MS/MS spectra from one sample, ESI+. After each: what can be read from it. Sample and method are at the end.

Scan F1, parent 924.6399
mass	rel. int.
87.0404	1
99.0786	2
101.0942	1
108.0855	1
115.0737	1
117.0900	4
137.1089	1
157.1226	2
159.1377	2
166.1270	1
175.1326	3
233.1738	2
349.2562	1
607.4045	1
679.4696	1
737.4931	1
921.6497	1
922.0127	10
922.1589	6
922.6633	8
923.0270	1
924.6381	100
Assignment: Small ions: 159.1377 C9H19O2+, 157.1226 C9H17O2+. RT = 535 s

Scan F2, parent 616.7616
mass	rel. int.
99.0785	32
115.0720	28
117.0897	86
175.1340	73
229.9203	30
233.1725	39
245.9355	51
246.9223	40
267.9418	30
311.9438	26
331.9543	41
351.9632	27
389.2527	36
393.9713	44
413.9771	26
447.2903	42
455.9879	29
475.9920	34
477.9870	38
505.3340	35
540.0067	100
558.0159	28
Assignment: Reads as inorganic or metal-containing ion. This scan alone may not settle the call. Confidence 0.78. RT = 535 s

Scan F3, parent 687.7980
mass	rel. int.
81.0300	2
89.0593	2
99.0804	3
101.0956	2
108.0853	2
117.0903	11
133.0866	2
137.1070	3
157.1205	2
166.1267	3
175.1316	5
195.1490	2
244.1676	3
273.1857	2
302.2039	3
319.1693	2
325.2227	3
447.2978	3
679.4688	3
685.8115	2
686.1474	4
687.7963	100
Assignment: Small ions: 137.1070 C8H13N2+, 99.0804 C6H11O+, 89.0593 C4H9O2+. RT = 538 s

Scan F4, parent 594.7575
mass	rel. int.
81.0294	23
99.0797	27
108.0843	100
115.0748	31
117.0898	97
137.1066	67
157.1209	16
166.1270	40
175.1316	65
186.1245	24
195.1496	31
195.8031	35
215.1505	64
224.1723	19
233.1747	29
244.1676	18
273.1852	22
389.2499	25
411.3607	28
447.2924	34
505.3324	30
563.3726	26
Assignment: Small ions: 137.1066 C8H13N2+. RT = 541 s

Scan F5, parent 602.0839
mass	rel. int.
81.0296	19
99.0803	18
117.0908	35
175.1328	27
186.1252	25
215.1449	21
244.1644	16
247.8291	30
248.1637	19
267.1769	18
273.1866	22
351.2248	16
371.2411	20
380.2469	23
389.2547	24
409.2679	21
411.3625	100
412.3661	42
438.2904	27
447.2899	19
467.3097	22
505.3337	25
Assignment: Small ions: 117.0908 C6H13O2+, 99.0803 C6H11O+. RT = 541 s

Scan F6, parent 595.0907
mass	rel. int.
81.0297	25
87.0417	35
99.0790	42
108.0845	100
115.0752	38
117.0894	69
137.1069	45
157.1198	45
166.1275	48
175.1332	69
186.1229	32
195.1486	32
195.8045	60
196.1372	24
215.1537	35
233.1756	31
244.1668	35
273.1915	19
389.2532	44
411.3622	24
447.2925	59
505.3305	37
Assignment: Small ions: 137.1069 C8H13N2+, 115.0752 C6H11O2+. RT = 542 s

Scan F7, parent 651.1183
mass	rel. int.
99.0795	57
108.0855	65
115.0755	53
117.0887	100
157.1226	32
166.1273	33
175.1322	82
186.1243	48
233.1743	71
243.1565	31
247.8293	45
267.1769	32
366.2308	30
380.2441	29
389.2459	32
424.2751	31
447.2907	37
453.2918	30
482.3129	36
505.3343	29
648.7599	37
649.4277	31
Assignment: Small ions: 157.1226 C9H17O2+, 115.0755 C6H11O2+. RT = 543 s

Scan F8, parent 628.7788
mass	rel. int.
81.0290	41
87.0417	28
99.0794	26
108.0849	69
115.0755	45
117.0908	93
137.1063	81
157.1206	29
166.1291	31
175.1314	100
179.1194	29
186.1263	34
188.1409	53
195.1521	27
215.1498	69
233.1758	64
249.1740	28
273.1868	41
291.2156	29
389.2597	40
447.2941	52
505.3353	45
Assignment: Small ions: 117.0908 C6H13O2+, 115.0755 C6H11O2+. RT = 544 s

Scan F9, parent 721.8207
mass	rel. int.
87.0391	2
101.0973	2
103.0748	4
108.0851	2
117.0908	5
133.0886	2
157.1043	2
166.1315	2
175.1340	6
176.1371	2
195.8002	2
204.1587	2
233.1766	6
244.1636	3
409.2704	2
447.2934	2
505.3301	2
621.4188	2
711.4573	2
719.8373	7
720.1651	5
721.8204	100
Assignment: Small ions: 117.0908 C6H13O2+. RT = 545 s

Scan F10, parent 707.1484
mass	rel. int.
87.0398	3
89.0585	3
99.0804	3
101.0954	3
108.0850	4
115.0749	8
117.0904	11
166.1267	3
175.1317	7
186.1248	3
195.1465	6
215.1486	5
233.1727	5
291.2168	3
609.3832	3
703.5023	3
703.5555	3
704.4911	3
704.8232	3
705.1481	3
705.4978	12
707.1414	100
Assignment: Small ions: 99.0804 C6H11O+. RT = 545 s

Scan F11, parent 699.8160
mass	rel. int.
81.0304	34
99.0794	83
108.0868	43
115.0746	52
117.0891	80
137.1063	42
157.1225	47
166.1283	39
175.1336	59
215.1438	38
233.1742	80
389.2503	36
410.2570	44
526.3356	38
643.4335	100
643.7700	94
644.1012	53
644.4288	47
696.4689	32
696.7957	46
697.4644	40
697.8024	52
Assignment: Small ions: 157.1225 C9H17O2+. RT = 548 s

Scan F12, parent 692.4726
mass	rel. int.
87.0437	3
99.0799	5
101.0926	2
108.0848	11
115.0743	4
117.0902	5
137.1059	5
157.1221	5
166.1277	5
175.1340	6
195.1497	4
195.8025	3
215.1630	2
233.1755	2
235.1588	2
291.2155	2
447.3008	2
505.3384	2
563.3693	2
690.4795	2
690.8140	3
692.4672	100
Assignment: Small ions: 157.1221 C9H17O2+, 87.0437 C4H7O2+. RT = 549 s

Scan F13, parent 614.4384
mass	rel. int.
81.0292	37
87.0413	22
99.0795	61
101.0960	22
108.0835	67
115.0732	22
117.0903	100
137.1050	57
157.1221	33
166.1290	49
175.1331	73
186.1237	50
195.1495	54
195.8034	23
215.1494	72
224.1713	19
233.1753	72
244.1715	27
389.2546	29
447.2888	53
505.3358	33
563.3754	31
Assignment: Small ions: 157.1221 C9H17O2+, 101.0960 C6H13O+. RT = 549 s

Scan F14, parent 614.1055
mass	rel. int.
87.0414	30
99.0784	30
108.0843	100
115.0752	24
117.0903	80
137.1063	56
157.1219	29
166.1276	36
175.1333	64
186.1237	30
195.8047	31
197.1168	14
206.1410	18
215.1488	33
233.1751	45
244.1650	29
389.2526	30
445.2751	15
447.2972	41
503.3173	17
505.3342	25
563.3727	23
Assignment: Small ions: 157.1219 C9H17O2+, 115.0752 C6H11O2+. RT = 550 s

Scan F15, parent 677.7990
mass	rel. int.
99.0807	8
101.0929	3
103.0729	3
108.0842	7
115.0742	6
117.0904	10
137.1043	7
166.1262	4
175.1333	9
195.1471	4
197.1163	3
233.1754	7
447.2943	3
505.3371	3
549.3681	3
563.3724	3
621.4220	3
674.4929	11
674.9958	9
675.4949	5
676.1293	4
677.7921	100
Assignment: Small ions: 99.0807 C6H11O+. RT = 550 s

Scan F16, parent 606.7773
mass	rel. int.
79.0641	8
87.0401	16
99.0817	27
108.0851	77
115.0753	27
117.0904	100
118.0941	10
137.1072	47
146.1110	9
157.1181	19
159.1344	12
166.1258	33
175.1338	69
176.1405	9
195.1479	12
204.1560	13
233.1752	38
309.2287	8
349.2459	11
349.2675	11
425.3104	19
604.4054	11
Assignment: Small ions: 137.1072 C8H13N2+, 115.0753 C6H11O2+. RT = 552 s

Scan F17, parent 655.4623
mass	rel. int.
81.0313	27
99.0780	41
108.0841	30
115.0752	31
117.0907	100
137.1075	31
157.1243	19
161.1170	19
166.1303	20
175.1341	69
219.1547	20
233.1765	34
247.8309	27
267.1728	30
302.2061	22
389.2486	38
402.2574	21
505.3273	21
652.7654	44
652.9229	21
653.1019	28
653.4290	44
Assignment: Small ions: 161.1170 C8H17O3+, 137.1075 C8H13N2+, 117.0907 C6H13O2+, 115.0752 C6H11O2+. RT = 553 s

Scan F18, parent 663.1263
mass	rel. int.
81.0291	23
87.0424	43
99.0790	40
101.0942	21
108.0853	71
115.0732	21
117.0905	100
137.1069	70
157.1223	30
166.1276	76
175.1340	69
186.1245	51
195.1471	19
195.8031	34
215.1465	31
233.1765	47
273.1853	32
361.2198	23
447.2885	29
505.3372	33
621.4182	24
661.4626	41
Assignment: Small ions: 157.1223 C9H17O2+, 137.1069 C8H13N2+. RT = 554 s

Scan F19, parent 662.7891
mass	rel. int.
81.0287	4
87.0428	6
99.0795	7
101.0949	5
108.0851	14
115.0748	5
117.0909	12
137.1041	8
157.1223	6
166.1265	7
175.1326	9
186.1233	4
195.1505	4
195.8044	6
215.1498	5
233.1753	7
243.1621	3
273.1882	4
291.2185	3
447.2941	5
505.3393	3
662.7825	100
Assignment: Small ions: 157.1223 C9H17O2+, 117.0909 C6H13O2+. RT = 555 s

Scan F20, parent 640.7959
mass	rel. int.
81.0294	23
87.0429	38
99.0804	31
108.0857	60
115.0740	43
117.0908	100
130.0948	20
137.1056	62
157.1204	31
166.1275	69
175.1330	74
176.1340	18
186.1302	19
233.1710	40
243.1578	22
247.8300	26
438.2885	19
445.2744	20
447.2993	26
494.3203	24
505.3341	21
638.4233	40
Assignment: Small ions: 117.0908 C6H13O2+, 99.0804 C6H11O+. RT = 557 s

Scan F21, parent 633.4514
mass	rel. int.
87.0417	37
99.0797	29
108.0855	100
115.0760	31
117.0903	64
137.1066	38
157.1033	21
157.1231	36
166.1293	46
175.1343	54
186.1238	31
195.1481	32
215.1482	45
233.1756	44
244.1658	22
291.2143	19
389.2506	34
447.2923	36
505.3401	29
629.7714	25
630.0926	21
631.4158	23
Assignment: Small ions: 137.1066 C8H13N2+, 115.0760 C6H11O2+. RT = 560 s

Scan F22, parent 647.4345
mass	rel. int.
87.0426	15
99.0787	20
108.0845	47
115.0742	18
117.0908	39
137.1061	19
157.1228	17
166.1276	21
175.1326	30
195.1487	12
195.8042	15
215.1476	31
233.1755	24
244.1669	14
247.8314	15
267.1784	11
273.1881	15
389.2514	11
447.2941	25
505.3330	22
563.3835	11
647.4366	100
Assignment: Small ions: 157.1228 C9H17O2+, 117.0908 C6H13O2+. RT = 560 s
